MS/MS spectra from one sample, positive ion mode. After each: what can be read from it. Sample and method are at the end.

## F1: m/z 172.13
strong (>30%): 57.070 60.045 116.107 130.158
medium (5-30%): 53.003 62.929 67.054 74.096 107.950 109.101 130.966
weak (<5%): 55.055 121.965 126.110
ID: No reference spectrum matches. No formula scored well. Fragments with one fitting formula: 116.107 C6H14NO+, 74.096 C4H12N+. Observed at 4.2 min.

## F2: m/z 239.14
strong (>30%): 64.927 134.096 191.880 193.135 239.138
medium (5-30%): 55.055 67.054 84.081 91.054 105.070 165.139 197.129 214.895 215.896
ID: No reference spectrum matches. No formula scored well. Fragments with one fitting formula: 165.139 C10H17N2+, 134.096 C9H12N+, 105.070 C8H9+, 91.054 C7H7+, 84.081 C5H10N+, 67.054 C5H7+, 55.055 C4H7+. Possible markers: 91.054 (benzyl or tropylium). Observed at 4.2 min.

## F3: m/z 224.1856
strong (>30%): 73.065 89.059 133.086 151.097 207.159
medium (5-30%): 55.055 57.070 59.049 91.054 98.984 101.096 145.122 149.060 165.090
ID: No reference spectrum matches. No formula scored well. Observed at 4.2 min.

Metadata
Species: Homo sapiens
MS platform: Q Exactive
Preparation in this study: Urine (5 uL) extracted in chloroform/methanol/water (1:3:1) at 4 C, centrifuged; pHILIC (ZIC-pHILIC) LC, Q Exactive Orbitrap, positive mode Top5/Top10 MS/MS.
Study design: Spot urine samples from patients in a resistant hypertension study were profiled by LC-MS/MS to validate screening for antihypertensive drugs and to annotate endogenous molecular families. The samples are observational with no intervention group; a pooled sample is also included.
Sample: material: urine; clinical group: resistant hypertension patients; extract: chloroform/methanol/water (1:3:1); smoking: NonSmoker; method: pHILIC, Q Exactive, positive mode MS/MS
Project: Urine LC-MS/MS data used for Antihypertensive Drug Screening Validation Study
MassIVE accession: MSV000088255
